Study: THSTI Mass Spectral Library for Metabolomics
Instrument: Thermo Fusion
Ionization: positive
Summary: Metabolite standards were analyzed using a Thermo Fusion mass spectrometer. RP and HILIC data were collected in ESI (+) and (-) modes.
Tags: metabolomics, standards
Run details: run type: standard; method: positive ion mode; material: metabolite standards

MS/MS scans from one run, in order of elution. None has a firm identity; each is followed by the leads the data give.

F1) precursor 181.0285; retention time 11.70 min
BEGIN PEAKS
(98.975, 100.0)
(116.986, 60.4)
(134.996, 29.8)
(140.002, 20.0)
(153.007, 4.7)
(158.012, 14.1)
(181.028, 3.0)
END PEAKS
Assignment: Reads as calcium adduct ion (CaC6H9N2O2+). Confidence 0.89.

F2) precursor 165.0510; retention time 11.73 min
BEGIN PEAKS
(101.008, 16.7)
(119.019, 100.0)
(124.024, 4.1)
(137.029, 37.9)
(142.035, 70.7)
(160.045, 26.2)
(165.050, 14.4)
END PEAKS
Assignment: Reads as magnesium adduct ion (MgC6H9N2O2+). Confidence 0.76.

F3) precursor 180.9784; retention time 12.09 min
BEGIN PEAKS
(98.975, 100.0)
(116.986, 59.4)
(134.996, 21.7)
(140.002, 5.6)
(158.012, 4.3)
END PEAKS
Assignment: Reads as inorganic or metal-containing ion. Confidence 0.80.

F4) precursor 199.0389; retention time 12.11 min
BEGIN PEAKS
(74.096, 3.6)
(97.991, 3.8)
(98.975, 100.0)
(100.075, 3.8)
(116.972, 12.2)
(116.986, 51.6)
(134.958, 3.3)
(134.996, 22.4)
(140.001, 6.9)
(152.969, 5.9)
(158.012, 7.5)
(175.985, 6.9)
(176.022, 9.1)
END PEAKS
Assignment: Reads as inorganic or metal-containing ion. Confidence 0.80.

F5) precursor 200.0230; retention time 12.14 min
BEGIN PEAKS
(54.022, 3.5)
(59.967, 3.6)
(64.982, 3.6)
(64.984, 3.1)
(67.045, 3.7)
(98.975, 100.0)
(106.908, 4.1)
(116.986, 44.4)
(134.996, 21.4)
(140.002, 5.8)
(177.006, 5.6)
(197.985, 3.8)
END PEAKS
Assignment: Reads as inorganic or metal-containing ion. Confidence 0.80.

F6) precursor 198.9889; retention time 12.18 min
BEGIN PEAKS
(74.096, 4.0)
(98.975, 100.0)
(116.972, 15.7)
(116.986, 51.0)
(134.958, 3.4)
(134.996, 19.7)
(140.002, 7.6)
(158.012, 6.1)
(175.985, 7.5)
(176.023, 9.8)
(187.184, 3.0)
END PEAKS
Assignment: Reads as calcium adduct ion (CaC4H8O5Na+). Confidence 0.61.

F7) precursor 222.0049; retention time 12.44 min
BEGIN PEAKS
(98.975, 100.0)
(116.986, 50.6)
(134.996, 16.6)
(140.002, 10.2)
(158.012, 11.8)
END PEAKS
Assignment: Reads as calcium adduct ion (CaC6H9NO4Na+). Confidence 0.94.

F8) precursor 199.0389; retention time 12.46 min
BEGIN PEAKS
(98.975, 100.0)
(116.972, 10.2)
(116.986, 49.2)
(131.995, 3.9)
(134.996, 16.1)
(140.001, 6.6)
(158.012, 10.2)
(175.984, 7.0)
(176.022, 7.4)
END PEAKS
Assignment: Reads as inorganic or metal-containing ion. Confidence 0.80.

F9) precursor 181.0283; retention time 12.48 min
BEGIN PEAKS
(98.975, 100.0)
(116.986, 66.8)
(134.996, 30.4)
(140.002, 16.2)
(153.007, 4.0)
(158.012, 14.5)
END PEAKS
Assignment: Reads as calcium adduct ion (CaC6H9N2O2+). Confidence 0.89.

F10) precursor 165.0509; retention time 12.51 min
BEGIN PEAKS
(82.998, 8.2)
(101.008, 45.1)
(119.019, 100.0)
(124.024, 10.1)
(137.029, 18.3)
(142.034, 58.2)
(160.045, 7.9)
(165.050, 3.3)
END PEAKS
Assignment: Reads as magnesium adduct ion (MgC6H9N2O2+). Confidence 0.76.

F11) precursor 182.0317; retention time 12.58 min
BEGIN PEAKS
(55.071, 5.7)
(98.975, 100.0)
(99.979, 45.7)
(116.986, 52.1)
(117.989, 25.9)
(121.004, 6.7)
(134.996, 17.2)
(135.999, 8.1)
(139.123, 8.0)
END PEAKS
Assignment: Reads as inorganic or metal-containing ion. Confidence 0.80.

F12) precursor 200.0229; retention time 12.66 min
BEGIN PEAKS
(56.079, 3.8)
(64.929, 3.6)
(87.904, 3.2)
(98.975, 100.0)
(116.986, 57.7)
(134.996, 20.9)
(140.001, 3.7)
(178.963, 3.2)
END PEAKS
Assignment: Reads as inorganic or metal-containing ion. Confidence 0.80.

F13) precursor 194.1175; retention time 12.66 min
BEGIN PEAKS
(50.801, 4.5)
(53.612, 4.8)
(58.556, 5.3)
(61.578, 3.9)
(86.526, 4.5)
(107.049, 45.0) (C7H7O+ (loss of C4H9NO))
(115.583, 4.2)
(131.355, 4.5)
(135.044, 100.0) (C8H7O2+ (loss of C3H9N))
(144.210, 4.8)
(170.283, 4.4)
(173.473, 5.8)
(173.479, 8.5)
(194.117, 54.8) (C11H16NO2+ (precursor))
END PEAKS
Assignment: Composition C11H16NO2+; not identified further. Confidence 0.99.

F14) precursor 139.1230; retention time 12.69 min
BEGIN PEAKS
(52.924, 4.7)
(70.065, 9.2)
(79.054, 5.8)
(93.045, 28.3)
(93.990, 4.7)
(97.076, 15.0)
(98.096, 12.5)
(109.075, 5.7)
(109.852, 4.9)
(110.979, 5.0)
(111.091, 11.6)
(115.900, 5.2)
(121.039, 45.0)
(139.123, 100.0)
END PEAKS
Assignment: Ion formula probably C8H15N2+.

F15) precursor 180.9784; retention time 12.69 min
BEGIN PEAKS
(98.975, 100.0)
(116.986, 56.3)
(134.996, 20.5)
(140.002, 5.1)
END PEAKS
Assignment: Reads as inorganic or metal-containing ion. Confidence 0.80.

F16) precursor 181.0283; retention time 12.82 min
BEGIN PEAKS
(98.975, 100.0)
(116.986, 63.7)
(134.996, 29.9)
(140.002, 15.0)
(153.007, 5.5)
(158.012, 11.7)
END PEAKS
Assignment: Reads as calcium adduct ion (CaC6H9N2O2+). Confidence 0.89.

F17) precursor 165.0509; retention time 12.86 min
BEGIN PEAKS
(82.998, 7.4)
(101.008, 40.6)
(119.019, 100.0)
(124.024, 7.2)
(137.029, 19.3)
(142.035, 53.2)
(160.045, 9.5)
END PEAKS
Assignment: Reads as magnesium adduct ion (MgC6H9N2O2+). Confidence 0.76.

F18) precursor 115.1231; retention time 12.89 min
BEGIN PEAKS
(59.999, 4.5)
(72.048, 5.0)
(72.081, 100.0) (C4H10N+ (loss of C2H5N))
(87.103, 4.9)
(98.097, 6.6) (C6H12N+ (loss of NH3))
(115.123, 10.4) (C6H15N2+ (precursor))
END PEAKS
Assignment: Composition C6H15N2+; not identified further. A better scan would help confirm this. Confidence 0.98.

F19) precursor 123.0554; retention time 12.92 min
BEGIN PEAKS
(79.018, 10.0) (C5H3O+ (loss of CH4N2))
(80.049, 46.9) (C5H6N+ (loss of HNCO))
(96.044, 19.9) (C5H6NO+ (loss of HCN))
(102.874, 6.0)
(123.055, 100.0) (C6H7N2O+ (precursor))
END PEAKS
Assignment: [M+H]+ of C6H6N2O; a weak lead is Isonicotinamide, NC(=O)c1ccncc1 or something close to it. Confidence 0.53.
Possible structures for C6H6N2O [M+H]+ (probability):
  0.30 Nicotinamide, NC(=O)c1cccnc1
  0.30 Isonicotinamide, NC(=O)c1ccncc1
  0.40 not listed

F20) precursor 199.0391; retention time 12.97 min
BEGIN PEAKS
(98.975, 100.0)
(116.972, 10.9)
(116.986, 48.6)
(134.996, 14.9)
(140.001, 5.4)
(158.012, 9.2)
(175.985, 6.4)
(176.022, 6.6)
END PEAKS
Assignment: Reads as inorganic or metal-containing ion. Confidence 0.80.

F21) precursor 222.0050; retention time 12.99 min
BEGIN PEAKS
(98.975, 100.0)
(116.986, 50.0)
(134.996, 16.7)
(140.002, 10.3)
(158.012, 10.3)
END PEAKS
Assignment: Reads as calcium adduct ion (CaC6H9NO4Na+). Confidence 0.94.

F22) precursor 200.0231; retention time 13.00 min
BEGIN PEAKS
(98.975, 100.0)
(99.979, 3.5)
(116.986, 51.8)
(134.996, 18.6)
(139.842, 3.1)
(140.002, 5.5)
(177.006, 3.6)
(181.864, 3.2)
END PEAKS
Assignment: Reads as inorganic or metal-containing ion. Confidence 0.80.
